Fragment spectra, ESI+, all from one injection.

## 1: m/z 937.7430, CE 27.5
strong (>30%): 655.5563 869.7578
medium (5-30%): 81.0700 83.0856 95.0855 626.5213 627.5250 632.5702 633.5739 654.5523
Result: Small ions: 95.0855 C7H11+, 83.0856 C6H11+, 81.0700 C6H9+. Formula: undetermined. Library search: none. The spectrum may be mixed. Eluted at 22.3 min.

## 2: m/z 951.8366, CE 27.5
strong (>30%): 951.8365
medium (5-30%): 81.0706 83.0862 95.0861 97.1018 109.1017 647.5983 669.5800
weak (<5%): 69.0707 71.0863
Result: Best ion formula, uncertain: C60H112NaO6+. Eluted at 24.0 min.
Annotated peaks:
69.0707 C5H9+
71.0863 C5H11+
81.0706 C6H9+
83.0862 C6H11+
95.0861 C7H11+
97.1018 C7H13+
109.1017 C8H13+
951.8365 precursor

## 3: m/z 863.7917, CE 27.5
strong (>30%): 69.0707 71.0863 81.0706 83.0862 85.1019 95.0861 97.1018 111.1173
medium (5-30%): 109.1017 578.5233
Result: Small ions: 111.1173 C8H15+, 109.1017 C8H13+, 97.1018 C7H13+, 95.0861 C7H11+, 85.1019 C6H13+, 83.0862 C6H11+, 81.0706 C6H9+, 71.0863 C5H11+, 69.0707 C5H9+. Formula: undetermined. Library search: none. The spectrum may be mixed. Eluted at 22.9 min.

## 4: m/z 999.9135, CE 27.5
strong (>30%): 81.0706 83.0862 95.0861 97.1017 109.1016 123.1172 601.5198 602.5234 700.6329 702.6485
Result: Best ion formula, uncertain: C64H120NO6+. Eluted at 23.7 min.

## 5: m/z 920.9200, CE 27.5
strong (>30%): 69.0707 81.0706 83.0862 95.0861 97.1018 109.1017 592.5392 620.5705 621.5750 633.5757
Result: Small ions: 109.1017 C8H13+, 97.1018 C7H13+, 95.0861 C7H11+, 83.0862 C6H11+, 81.0706 C6H9+, 69.0707 C5H9+. Formula: undetermined. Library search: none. The spectrum may be mixed. Eluted at 22.7 min.

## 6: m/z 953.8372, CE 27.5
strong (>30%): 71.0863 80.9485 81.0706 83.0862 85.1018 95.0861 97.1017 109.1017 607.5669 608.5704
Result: Composition C61H110NO6+; not identified further. The selected precursor is its M+1 isotope peak. Eluted at 22.2 min.

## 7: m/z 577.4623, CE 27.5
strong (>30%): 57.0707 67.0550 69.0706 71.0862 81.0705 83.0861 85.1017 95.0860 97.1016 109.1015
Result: Candidate ion formulas, none certain: C39H61O3+ (score 0.87, explains 91%); C32H66O6P+ (score 0.12, explains 91%). Under C39H61O3+: fragment formulas: 109.1015 C8H13+, 97.1016 C7H13+, 95.0860 C7H11+, 85.1017 C6H13+, 83.0861 C6H11+, 81.0705 C6H9+, 71.0862 C5H11+, 69.0706 C5H9+, 67.0550 C5H7+, 57.0707 C4H9+. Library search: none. The spectrum may be mixed. Eluted at 21.7 min.

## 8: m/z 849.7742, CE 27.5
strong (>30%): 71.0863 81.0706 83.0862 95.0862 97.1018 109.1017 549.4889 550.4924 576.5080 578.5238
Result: Best ion formula, uncertain: C53H102NO6+. Eluted at 23.0 min.

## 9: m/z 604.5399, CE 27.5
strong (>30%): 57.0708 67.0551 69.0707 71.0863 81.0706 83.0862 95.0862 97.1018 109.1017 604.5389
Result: Small ions: 109.1017 C8H13+, 97.1018 C7H13+, 95.0862 C7H11+, 83.0862 C6H11+, 81.0706 C6H9+, 71.0863 C5H11+, 69.0707 C5H9+, 67.0551 C5H7+, 57.0708 C4H9+. Formula: undetermined. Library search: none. Eluted at 20.8 min.

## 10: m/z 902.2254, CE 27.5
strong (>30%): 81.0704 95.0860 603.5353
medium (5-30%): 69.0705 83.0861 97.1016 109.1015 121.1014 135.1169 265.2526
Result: Small ions: 109.1015 C8H13+, 97.1016 C7H13+, 95.0860 C7H11+, 83.0861 C6H11+, 81.0704 C6H9+, 69.0705 C5H9+. Formula: undetermined. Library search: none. The spectrum may be mixed. Eluted at 21.4 min.

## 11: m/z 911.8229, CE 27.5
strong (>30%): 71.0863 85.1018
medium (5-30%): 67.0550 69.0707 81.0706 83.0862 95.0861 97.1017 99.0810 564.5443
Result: Small ions: 99.0810 C6H11O+, 97.1017 C7H13+, 95.0861 C7H11+, 85.1018 C6H13+, 83.0862 C6H11+, 81.0706 C6H9+, 71.0863 C5H11+, 69.0707 C5H9+, 67.0550 C5H7+. Formula: undetermined. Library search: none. Eluted at 21.7 min.

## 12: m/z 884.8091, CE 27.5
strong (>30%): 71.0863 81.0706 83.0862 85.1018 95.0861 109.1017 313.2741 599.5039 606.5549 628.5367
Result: Best ion formula, uncertain: C57H106NO5+. Another ion of the same compound would help confirm this. Eluted at 22.7 min.
Annotated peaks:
71.0863 C5H11+
81.0706 C6H9+
83.0862 C6H11+
85.1018 C6H13+
95.0861 C7H11+
109.1017 C8H13+
313.2741 C19H37O3+

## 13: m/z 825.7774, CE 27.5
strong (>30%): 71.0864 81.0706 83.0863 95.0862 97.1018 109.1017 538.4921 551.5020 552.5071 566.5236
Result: Small ions: 109.1017 C8H13+, 97.1018 C7H13+, 95.0862 C7H11+, 83.0863 C6H11+, 81.0706 C6H9+, 71.0864 C5H11+. Formula: undetermined. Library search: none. Eluted at 21.3 min.

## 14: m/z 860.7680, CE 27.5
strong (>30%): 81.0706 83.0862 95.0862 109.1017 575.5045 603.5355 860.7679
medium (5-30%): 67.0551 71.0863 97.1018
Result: Best ion formula, uncertain: C52H103NNaO6+. Another ion of the same compound would help confirm this. The spectrum may be mixed. Eluted at 23.2 min.
Annotated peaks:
67.0551 C5H7+
71.0863 C5H11+
81.0706 C6H9+
83.0862 C6H11+
95.0862 C7H11+
97.1018 C7H13+
109.1017 C8H13+
575.5045 C35H68NaO4+
603.5355 C37H72NaO4+
860.7679 precursor

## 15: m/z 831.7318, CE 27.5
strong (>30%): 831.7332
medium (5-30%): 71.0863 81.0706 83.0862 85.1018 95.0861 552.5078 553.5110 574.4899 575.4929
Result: Small ions: 95.0861 C7H11+, 85.1018 C6H13+, 83.0862 C6H11+, 81.0706 C6H9+, 71.0863 C5H11+. Formula: undetermined. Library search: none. Eluted at 22.0 min.

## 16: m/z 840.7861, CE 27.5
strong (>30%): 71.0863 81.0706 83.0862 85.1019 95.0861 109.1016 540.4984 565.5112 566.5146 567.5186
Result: Small ions: 109.1016 C8H13+, 95.0861 C7H11+, 85.1019 C6H13+, 83.0862 C6H11+, 81.0706 C6H9+, 71.0863 C5H11+. Formula: undetermined. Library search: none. Eluted at 21.3 min.

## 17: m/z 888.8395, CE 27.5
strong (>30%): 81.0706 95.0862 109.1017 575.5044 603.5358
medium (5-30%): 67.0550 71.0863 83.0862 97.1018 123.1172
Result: Best ion formula, uncertain: C57H110NO5+. Eluted at 24.1 min.
Annotated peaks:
67.0550 C5H7+
71.0863 C5H11+
81.0706 C6H9+
83.0862 C6H11+
95.0862 C7H11+
97.1018 C7H13+
109.1017 C8H13+
575.5044 C37H67O4+
603.5358 C39H71O4+

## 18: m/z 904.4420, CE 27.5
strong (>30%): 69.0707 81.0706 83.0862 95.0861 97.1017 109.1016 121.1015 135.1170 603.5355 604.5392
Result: Small ions: 109.1016 C8H13+, 97.1017 C7H13+, 95.0861 C7H11+, 83.0862 C6H11+, 81.0706 C6H9+, 69.0707 C5H9+. Formula: undetermined. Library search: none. The spectrum may be mixed. Eluted at 21.4 min.

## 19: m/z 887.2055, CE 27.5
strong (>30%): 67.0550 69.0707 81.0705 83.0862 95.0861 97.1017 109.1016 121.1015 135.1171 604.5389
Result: Small ions: 109.1016 C8H13+, 97.1017 C7H13+, 95.0861 C7H11+, 83.0862 C6H11+, 81.0705 C6H9+, 69.0707 C5H9+, 67.0550 C5H7+. Formula: undetermined. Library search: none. The spectrum may be mixed. Eluted at 21.4 min.

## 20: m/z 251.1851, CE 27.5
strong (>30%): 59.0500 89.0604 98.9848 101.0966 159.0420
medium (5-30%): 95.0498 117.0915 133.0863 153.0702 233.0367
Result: C12H27O5+; most likely C12H26O5 as [M+H]+. No structure assigned. The spectrum may be mixed. Eluted at 24.7 min.
Annotated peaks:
59.0500 C3H7O+
89.0604 C4H9O2+
95.0498 C6H7O+
101.0966 C6H13O+
117.0915 C6H13O2+
133.0863 C6H13O3+

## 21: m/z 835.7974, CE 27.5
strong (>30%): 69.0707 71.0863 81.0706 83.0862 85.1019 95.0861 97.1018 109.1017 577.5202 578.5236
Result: Composition C53H104NO5+; not identified further. Likely class: Glycerolipids. The selected precursor is its M+1 isotope peak. Eluted at 23.1 min.

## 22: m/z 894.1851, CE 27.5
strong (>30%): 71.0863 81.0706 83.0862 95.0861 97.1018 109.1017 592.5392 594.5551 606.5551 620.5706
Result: Small ions: 109.1017 C8H13+, 97.1018 C7H13+, 95.0861 C7H11+, 83.0862 C6H11+, 81.0706 C6H9+, 71.0863 C5H11+. Formula: undetermined. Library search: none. The spectrum may be mixed. Eluted at 22.9 min.

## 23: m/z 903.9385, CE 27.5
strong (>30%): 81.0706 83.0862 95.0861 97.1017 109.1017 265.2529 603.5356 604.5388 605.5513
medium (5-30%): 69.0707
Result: Small ions: 109.1017 C8H13+, 97.1017 C7H13+, 95.0861 C7H11+, 83.0862 C6H11+, 81.0706 C6H9+, 69.0707 C5H9+. Formula: undetermined. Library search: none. The spectrum may be mixed. Eluted at 22.6 min.

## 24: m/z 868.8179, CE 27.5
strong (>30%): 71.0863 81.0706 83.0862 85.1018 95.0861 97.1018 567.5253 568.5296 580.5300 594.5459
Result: Small ions: 97.1018 C7H13+, 95.0861 C7H11+, 85.1018 C6H13+, 83.0862 C6H11+, 81.0706 C6H9+, 71.0863 C5H11+. Formula: undetermined. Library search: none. Eluted at 22.4 min.

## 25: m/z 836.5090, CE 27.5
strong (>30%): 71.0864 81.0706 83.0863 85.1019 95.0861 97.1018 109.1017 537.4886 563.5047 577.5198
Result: Small ions: 109.1017 C8H13+, 97.1018 C7H13+, 95.0861 C7H11+, 85.1019 C6H13+, 83.0863 C6H11+, 81.0706 C6H9+, 71.0864 C5H11+. Formula: undetermined. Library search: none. The spectrum may be mixed. Eluted at 21.8 min.

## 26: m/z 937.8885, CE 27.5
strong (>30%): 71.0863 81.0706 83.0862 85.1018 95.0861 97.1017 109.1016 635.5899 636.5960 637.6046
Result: Best ion formula, uncertain: C58H117N2O6+. Another ion of the same compound would help confirm this. Eluted at 24.8 min.
Annotated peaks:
71.0863 C5H11+
81.0706 C6H9+
83.0862 C6H11+
85.1018 C6H13+
95.0861 C7H11+
97.1017 C7H13+
109.1016 C8H13+
636.5960 C40H78NO4+

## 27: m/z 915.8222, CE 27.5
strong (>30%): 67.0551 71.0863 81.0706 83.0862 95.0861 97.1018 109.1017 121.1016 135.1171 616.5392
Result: Best ion formula, uncertain: C58H108NO6+. Eluted at 21.6 min.

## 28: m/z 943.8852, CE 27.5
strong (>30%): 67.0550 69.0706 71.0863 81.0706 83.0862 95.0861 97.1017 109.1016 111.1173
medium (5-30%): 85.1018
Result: Small ions: 111.1173 C8H15+, 109.1016 C8H13+, 97.1017 C7H13+, 95.0861 C7H11+, 85.1018 C6H13+, 83.0862 C6H11+, 81.0706 C6H9+, 71.0863 C5H11+, 69.0706 C5H9+, 67.0550 C5H7+. Formula: undetermined. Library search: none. Eluted at 23.7 min.

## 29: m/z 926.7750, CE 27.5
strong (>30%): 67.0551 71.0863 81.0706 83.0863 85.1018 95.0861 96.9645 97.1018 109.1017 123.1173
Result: Small ions: 109.1017 C8H13+, 97.1018 C7H13+, 95.0861 C7H11+, 85.1018 C6H13+, 83.0863 C6H11+, 81.0706 C6H9+, 71.0863 C5H11+, 67.0551 C5H7+. Formula: undetermined. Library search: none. Eluted at 22.8 min.

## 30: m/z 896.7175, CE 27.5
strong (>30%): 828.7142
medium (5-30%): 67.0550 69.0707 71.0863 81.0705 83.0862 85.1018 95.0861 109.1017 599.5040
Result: Small ions: 109.1017 C8H13+, 95.0861 C7H11+, 85.1018 C6H13+, 83.0862 C6H11+, 81.0705 C6H9+, 71.0863 C5H11+, 69.0707 C5H9+, 67.0550 C5H7+. Formula: undetermined. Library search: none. Eluted at 21.0 min.

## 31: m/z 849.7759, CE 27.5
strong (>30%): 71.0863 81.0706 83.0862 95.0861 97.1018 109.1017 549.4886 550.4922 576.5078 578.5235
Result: Composition C53H102NO6+; not identified further. The selected precursor is its M+1 isotope peak. Eluted at 24.1 min.

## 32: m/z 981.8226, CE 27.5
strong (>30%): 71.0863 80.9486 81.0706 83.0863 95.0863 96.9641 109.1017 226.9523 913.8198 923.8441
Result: Composition C61H114KO6+; not identified further. Another ion of the same compound would help confirm this. Eluted at 24.7 min.

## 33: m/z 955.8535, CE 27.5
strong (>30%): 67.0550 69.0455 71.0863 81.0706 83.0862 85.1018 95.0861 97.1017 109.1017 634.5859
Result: Best ion formula, uncertain: C61H112NO6+. Eluted at 22.5 min.

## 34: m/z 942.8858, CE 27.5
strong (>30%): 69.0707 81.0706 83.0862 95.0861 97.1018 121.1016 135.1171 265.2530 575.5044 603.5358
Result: Best ion formula, uncertain: C61H116NO5+. Another ion of the same compound would help confirm this. Eluted at 24.3 min.
Annotated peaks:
69.0707 C5H9+
81.0706 C6H9+
83.0862 C6H11+
95.0861 C7H11+
97.1018 C7H13+
265.2530 C18H33O+
575.5044 C37H67O4+
603.5358 C39H71O4+

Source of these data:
Source: Homo sapiens
Instrument: Thermo Q Exactive Orbitrap
Study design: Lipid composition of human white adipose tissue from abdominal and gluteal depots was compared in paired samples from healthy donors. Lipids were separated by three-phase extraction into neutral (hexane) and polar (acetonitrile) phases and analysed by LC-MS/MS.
Extract: hexane phase (neutral lipids)
Clinical group: healthy
Material: adipose tissue
This injection: sample source: Abdominal WAT; chromatography: Reversed phase; Thermo Accucore C18 (150 x 2.1mm,2.6um)
Title: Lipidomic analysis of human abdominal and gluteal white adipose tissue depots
